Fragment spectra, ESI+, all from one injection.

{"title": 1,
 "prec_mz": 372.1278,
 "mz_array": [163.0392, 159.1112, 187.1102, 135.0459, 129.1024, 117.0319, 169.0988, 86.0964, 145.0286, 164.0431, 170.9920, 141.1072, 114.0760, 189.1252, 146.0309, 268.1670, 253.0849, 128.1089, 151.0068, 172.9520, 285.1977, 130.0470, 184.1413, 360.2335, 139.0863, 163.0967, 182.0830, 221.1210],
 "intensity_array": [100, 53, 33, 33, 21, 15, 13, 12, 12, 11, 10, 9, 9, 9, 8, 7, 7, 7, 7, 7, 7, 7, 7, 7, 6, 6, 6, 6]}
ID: The ion is C16H22NO9+. It comes off at 223 s.

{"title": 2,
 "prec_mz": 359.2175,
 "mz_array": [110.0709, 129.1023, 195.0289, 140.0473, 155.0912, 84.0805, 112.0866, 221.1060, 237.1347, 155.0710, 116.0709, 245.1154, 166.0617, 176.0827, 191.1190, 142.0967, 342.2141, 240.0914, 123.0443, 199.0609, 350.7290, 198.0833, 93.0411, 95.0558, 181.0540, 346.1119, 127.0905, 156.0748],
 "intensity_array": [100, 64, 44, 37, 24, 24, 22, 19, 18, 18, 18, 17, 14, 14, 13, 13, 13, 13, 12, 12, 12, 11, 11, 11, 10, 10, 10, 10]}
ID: Fragments with one fitting formula: 155.0710 C8H11O3+, 116.0709 C5H10NO2+, 84.0805 C5H10N+. Commonly read as 84.0805 (lysine or pipecolate immonium), though other structures fit. No formula scored well. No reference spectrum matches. It comes off at 229 s.

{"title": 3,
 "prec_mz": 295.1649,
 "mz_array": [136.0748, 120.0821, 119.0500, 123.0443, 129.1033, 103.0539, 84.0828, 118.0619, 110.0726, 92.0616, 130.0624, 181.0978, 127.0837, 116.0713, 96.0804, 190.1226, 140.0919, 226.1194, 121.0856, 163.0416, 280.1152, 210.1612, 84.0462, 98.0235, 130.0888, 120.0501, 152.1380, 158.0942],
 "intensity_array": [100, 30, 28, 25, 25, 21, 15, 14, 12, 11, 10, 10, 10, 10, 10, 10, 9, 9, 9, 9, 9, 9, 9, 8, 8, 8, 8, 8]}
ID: C15H23N2O4+; most likely C15H22N2O4 as [M+H]+. No structure assigned. It comes off at 237 s.
Assigned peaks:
- 92.0616 C7H8+•
- 96.0804 C6H10N+ loss of C9H13NO4
- 98.0235 C4H4NO2+ loss of C11H19NO2
- 103.0539 C8H7+ loss of C7H16N2O4
- 116.0713 C5H10NO2+ loss of C10H13NO2
- 119.0500 C8H7O+ loss of C7H16N2O3
- 123.0443 C7H7O2+ loss of C8H16N2O2
- 136.0748 C8H10NO+ loss of C7H13NO3
- 181.0978 C9H13N2O2+ loss of C6H10O2
- 190.1226 C12H16NO+ loss of C3H7NO3

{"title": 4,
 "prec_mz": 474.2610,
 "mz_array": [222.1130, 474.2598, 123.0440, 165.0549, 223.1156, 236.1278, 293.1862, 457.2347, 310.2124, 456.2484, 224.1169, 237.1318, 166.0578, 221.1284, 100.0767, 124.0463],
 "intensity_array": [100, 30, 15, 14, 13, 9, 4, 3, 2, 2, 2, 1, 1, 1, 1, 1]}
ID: [M+H]+ of C25H35N3O6, probably Di-dihydrocaffeoyl spermidine, O=C(CCc1ccc(O)c(O)c1)NCCCCNCCCNC(=O)CCc1ccc(O)c(O)c1. It comes off at 263 s.
Structure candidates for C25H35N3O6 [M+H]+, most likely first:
- Di-dihydrocaffeoyl spermidine, O=C(CCc1ccc(O)c(O)c1)NCCCCNCCCNC(=O)CCc1ccc(O)c(O)c1: 0.81
- NCCCCN(CCCNC(=O)CCc1ccc(O)c(O)c1)C(=O)CCc1ccc(O)c(O)c1: 0.06
- NCCCNCCCCN(C(=O)CCc1ccc(O)c(O)c1)C(=O)CCc1ccc(O)c(O)c1: 0.03
- NCCCN(CCCCNC(=O)CCc1ccc(O)c(O)c1)C(=O)CCc1ccc(O)c(O)c1: 0.03
- none of these: 0.07
Assigned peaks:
- 123.0440 C7H7O2+ from *Cc1ccc(O)c(O)c1
- 165.0549 C9H9O3+ from *C(=O)CCc1ccc(O)c(O)c1
- 222.1130 C12H16NO3+ from *CCCNC(=O)CCc1ccc(O)c(O)c1
- 236.1278 C13H18NO3+ from *CCCCNC(=O)CCc1ccc(O)c(O)c1
- 293.1862 C16H25N2O3+ loss of C9H11NO3
- 474.2598 C25H36N3O6+ precursor

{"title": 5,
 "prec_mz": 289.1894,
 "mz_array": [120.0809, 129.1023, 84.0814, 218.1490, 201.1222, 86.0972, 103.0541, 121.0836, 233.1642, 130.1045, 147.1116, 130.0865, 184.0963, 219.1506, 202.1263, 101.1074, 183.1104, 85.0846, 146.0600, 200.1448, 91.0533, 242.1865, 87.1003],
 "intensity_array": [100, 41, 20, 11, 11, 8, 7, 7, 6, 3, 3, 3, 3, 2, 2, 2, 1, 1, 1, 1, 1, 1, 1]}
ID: Fragments with one fitting formula: 103.0541 C8H7+, 86.0972 C5H12N+, 84.0814 C5H10N+. Commonly read as 84.0814 (lysine or pipecolate immonium), though other structures fit. Tentative formulas, best first: C17H25N2O2+ (score 0.14, explains 69%). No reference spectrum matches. It comes off at 264 s.

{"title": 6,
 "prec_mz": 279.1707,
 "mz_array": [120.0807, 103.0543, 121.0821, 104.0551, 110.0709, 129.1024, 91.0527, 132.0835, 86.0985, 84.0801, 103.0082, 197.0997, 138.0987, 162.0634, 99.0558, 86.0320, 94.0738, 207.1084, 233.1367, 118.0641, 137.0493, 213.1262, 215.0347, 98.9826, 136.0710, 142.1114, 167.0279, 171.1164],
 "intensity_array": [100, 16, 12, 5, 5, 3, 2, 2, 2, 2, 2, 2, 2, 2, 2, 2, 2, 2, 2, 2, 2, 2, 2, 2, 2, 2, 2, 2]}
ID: C15H23N2O3+; most likely C15H22N2O3 as [M+H]+. No structure assigned. This scan alone may not settle the call. It comes off at 268 s.
Assigned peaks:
- 103.0543 C8H7+ loss of C7H16N2O3

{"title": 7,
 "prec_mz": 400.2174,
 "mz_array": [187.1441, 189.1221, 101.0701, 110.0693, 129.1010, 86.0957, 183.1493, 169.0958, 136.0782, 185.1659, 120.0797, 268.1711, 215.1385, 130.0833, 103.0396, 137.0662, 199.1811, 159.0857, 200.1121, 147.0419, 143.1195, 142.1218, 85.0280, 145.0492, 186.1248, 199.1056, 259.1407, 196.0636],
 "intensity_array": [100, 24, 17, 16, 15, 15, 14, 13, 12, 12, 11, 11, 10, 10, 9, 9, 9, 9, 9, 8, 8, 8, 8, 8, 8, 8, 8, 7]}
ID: The ion is C16H34NO10+. This scan alone may not settle the call. Some main peaks are unassigned, so the spectrum may be mixed. It comes off at 270 s.

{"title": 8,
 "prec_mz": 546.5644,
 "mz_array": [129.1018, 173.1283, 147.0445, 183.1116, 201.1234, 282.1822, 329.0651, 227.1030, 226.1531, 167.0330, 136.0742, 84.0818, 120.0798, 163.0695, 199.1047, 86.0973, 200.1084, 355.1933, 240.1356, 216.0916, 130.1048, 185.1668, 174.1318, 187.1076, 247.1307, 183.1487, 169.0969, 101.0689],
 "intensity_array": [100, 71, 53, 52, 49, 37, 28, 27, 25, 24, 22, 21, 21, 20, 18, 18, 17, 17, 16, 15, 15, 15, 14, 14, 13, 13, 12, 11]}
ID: Fragments with one fitting formula: 86.0973 C5H12N+, 84.0818 C5H10N+. Commonly read as 86.0973 (leucine or isoleucine immonium), 84.0818 (lysine or pipecolate immonium), though other structures fit. No formula scored well. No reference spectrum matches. It comes off at 275 s.

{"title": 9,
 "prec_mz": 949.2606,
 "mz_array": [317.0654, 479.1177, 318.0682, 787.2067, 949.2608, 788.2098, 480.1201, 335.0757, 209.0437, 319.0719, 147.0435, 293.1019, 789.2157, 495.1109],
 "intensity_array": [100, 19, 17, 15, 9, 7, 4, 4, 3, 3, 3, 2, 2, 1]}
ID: Tentatively COc1cc(-c2[o+]c3cc(O)cc(OC4OC(CO)C(O)C(O)C4O)c3cc2OC2OC(COC3OC(C)C(OC(=O)C=Cc4ccc(O)c(O)c4)C(O)C3O)C(O)C(O)C2O)cc(O)c1O or a related isomer (C43H49O24, [M]+). It comes off at 284 s.
Structure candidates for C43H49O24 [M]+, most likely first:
- COc1cc(-c2[o+]c3cc(O)cc(OC4OC(CO)C(O)C(O)C4O)c3cc2OC2OC(COC3OC(C)C(OC(=O)C=Cc4ccc(O)c(O)c4)C(O)C3O)C(O)C(O)C2O)cc(O)c1O: 0.38
- COc1cc(-c2[o+]c3cc(O)cc(OC4OC(CO)C(O)C(O)C4O)c3cc2OC2OC(COC3OC(C)C(O)C(O)C3O)C(O)C(OC(=O)C=Cc3ccc(O)c(O)c3)C2O)cc(O)c1O: 0.06
- none of these: 0.56
Assigned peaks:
- 317.0654 C16H13O7+
- 479.1177 C22H23O12+
- 787.2067 C37H39O19+ loss of C6H10O5
- 949.2608 C43H49O24+ precursor

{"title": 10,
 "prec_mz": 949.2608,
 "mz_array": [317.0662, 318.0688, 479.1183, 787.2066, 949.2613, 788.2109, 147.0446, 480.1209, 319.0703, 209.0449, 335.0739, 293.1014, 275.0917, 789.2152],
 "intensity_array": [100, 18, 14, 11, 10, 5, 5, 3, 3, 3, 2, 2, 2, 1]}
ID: Tentatively COc1cc(-c2[o+]c3cc(O)cc(OC4OC(CO)C(O)C(O)C4O)c3cc2OC2OC(COC3OC(C)C(OC(=O)C=Cc4ccc(O)c(O)c4)C(O)C3O)C(O)C(O)C2O)cc(O)c1O or a related isomer (C43H49O24, [M]+). It comes off at 285 s.
Structure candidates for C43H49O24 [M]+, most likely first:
- COc1cc(-c2[o+]c3cc(O)cc(OC4OC(CO)C(O)C(O)C4O)c3cc2OC2OC(COC3OC(C)C(OC(=O)C=Cc4ccc(O)c(O)c4)C(O)C3O)C(O)C(O)C2O)cc(O)c1O: 0.38
- COc1cc(-c2[o+]c3cc(O)cc(OC4OC(CO)C(O)C(O)C4O)c3cc2OC2OC(COC3OC(C)C(O)C(O)C3O)C(O)C(OC(=O)C=Cc3ccc(O)c(O)c3)C2O)cc(O)c1O: 0.06
- none of these: 0.56
Assigned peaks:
- 147.0446 C9H7O2+
- 317.0662 C16H13O7+
- 479.1183 C22H23O12+
- 787.2066 C37H39O19+ loss of C6H10O5
- 949.2613 C43H49O24+ precursor

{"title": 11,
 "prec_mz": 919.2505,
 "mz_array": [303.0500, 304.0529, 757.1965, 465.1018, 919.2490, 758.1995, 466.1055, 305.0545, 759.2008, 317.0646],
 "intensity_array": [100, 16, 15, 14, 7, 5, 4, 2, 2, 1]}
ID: Tentatively Delphinidin-3-coumaroyl rutinoside-5-glucoside, CC1OC(OCC2OC(Oc3cc4c(OC5OC(CO)C(O)C(O)C5O)cc(O)cc4[o+]c3-c3cc(O)c(O)c(O)c3)C(O)C(O)C2O)C(O)C(O)C1OC(=O)C=Cc1ccc(O)cc1 or a related isomer (C42H47O23, [M]+). It comes off at 286 s.
Structure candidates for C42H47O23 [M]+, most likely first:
- Delphinidin-3-coumaroyl rutinoside-5-glucoside, CC1OC(OCC2OC(Oc3cc4c(OC5OC(CO)C(O)C(O)C5O)cc(O)cc4[o+]c3-c3cc(O)c(O)c(O)c3)C(O)C(O)C2O)C(O)C(O)C1OC(=O)C=Cc1ccc(O)cc1: 0.54
- CC1OC(OCC2OC(Oc3cc4c(OC5OC(CO)C(O)C(O)C5O)cc(O)cc4[o+]c3-c3cc(O)c(O)c(O)c3)C(O)C(O)C2O)C(O)C(OC(=O)C=Cc2ccc(O)cc2)C1O: 0.04
- none of these: 0.42
Assigned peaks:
- 303.0500 C15H11O7+
- 465.1018 C21H21O12+
- 757.1965 C36H37O18+ loss of C6H10O5
- 919.2490 C42H47O23+ precursor

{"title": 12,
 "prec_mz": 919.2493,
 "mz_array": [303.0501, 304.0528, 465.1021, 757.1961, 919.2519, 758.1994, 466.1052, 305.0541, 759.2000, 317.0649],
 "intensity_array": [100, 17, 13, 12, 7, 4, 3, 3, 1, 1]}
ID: Tentatively Delphinidin-3-coumaroyl rutinoside-5-glucoside, CC1OC(OCC2OC(Oc3cc4c(OC5OC(CO)C(O)C(O)C5O)cc(O)cc4[o+]c3-c3cc(O)c(O)c(O)c3)C(O)C(O)C2O)C(O)C(O)C1OC(=O)C=Cc1ccc(O)cc1 or a related isomer (C42H47O23, [M]+). It comes off at 287 s.
Structure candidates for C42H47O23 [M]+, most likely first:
- Delphinidin-3-coumaroyl rutinoside-5-glucoside, CC1OC(OCC2OC(Oc3cc4c(OC5OC(CO)C(O)C(O)C5O)cc(O)cc4[o+]c3-c3cc(O)c(O)c(O)c3)C(O)C(O)C2O)C(O)C(O)C1OC(=O)C=Cc1ccc(O)cc1: 0.54
- CC1OC(OCC2OC(Oc3cc4c(OC5OC(CO)C(O)C(O)C5O)cc(O)cc4[o+]c3-c3cc(O)c(O)c(O)c3)C(O)C(O)C2O)C(O)C(OC(=O)C=Cc2ccc(O)cc2)C1O: 0.04
- none of these: 0.42
Assigned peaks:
- 303.0501 C15H11O7+
- 465.1021 C21H21O12+
- 757.1961 C36H37O18+ loss of C6H10O5
- 919.2519 C42H47O23+ precursor

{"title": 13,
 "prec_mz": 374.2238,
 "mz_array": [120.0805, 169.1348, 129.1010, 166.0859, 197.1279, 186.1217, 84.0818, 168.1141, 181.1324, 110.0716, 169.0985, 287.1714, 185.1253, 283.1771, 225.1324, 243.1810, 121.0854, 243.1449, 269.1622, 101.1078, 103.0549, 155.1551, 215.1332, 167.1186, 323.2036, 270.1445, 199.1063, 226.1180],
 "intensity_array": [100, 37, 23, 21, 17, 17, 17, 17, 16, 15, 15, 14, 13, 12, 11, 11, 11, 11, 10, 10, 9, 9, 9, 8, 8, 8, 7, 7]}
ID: Fragments with one fitting formula: 167.1186 C9H15N2O+, 155.1551 C9H19N2+, 103.0549 C8H7+, 101.1078 C5H13N2+, 84.0818 C5H10N+. Commonly read as 84.0818 (lysine or pipecolate immonium), though other structures fit. No formula scored well. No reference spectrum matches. It comes off at 288 s.

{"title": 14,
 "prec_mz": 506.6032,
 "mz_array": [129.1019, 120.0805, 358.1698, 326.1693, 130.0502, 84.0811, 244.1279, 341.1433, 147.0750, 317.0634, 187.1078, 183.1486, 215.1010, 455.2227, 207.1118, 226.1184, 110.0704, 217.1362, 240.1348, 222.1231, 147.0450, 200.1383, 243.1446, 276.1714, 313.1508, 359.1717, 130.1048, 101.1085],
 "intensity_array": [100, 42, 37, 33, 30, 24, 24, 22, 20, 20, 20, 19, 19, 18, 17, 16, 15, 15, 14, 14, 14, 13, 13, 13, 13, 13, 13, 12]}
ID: Fragments with one fitting formula: 130.0502 C5H8NO3+, 84.0811 C5H10N+. Commonly read as 84.0811 (lysine or pipecolate immonium), though other structures fit. No formula scored well. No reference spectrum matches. It comes off at 291 s.

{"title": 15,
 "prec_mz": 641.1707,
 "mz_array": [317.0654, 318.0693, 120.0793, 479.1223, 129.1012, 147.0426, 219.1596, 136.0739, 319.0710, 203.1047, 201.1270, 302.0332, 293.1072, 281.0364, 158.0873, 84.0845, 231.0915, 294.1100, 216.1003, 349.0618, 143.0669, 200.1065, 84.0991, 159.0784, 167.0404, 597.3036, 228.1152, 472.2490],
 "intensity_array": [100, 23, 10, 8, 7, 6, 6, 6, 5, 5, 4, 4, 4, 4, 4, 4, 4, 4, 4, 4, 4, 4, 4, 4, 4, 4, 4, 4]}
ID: Mass differences fit C12H20O10 to 317.0654. No formula scored well. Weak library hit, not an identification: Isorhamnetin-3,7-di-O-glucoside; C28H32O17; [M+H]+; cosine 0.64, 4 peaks. It comes off at 296 s.

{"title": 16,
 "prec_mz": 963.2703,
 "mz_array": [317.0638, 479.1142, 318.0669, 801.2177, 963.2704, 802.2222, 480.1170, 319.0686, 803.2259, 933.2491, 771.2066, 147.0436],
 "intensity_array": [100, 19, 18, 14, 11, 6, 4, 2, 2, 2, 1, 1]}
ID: Tentatively COc1cc(C=CC(=O)OC2C(C)OC(OCC3OC(Oc4cc5c(OC6OC(CO)C(O)C(O)C6O)cc(O)cc5[o+]c4-c4cc(O)c(O)c(OC)c4)C(O)C(O)C3O)C(O)C2O)ccc1O or a related isomer (C44H51O24, [M]+). It comes off at 296 s.
Structure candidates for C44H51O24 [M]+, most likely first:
- COc1cc(C=CC(=O)OC2C(C)OC(OCC3OC(Oc4cc5c(OC6OC(CO)C(O)C(O)C6O)cc(O)cc5[o+]c4-c4cc(O)c(O)c(OC)c4)C(O)C(O)C3O)C(O)C2O)ccc1O: 0.33
- COc1ccc(C=CC(=O)OC2C(C)OC(OCC3OC(Oc4cc5c(OC6OC(CO)C(O)C(O)C6O)cc(O)cc5[o+]c4-c4cc(O)c(O)c(OC)c4)C(O)C(O)C3O)C(O)C2O)cc1O: 0.04
- COc1cc(C=CC(=O)OC2C(O)C(C)OC(OC3C(CO)OC(Oc4cc5c(OC6OC(CO)C(O)C(O)C6O)cc(O)cc5[o+]c4-c4cc(O)c(O)c(OC)c4)C(O)C3O)C2O)ccc1O: 0.04
- none of these: 0.59
Assigned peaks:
- 317.0638 C16H13O7+
- 479.1142 C29H19O7+
- 801.2177 C38H41O19+ loss of C6H10O5
- 963.2704 C44H51O24+ precursor

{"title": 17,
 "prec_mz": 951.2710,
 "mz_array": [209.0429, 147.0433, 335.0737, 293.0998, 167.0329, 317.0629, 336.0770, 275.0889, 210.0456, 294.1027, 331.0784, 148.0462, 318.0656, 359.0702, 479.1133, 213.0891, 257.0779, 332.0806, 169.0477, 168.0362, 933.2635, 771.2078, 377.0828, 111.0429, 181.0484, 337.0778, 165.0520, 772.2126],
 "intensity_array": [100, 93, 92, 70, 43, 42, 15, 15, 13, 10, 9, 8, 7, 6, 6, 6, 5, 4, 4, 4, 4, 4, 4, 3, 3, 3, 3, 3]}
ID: C43H51O24+; most likely C43H50O24 as [M+H]+. No structure assigned. Likely class: Flavonoids. It comes off at 299 s.
Assigned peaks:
- 147.0433 C9H7O2+
- 167.0329 C8H7O4+
- 209.0429 C10H9O5+
- 293.0998 C15H17O6+
- 335.0737 C16H15O8+
- 479.1133 C29H19O7+

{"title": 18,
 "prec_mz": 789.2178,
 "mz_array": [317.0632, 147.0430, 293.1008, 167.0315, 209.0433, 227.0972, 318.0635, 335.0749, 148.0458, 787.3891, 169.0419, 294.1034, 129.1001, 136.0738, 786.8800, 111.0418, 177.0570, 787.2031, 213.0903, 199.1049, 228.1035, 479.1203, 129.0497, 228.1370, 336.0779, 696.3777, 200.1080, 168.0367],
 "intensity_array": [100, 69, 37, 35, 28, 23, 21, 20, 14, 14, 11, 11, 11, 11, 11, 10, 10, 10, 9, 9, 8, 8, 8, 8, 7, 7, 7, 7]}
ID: C37H41O19+; most likely C37H40O19 as [M+H]+. No structure assigned. This scan alone may not settle the call. It comes off at 300 s.
Structure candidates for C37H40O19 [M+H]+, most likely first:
- COc1cc(C2=C(OC3OC(COC(=O)C=Cc4ccc(O)cc4)C(O)C(O)C3O)C=C3C(OC4OC(CO)C(O)C(O)C4O)=CC(O)=CC3O2)cc(O)c1O: 0.13
- none of these: 0.87
Assigned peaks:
- 147.0430 C9H7O2+
- 209.0433 C10H9O5+
- 213.0903 C14H13O2+
- 293.1008 C15H17O6+
- 317.0632 C16H13O7+
- 335.0749 C16H15O8+
- 479.1203 C22H23O12+

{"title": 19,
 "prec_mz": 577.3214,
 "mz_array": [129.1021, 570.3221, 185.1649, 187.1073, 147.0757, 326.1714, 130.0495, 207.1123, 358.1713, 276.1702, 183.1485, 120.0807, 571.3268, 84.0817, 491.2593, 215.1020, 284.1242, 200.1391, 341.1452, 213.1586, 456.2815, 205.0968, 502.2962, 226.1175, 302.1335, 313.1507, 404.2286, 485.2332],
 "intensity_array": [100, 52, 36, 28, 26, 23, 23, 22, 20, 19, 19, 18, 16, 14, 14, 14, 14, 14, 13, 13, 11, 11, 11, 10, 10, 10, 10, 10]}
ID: Fragments with one fitting formula: 147.0757 C5H11N2O3+, 130.0495 C5H8NO3+, 84.0817 C5H10N+. No formula scored well. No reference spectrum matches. It comes off at 301 s.

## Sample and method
Species: Solanum tuberosum
Instrument: maXis Impact
Material: potato tuber
Flesh color: Purple
Strain: Purple Majesty
Treatment: Baked
Method: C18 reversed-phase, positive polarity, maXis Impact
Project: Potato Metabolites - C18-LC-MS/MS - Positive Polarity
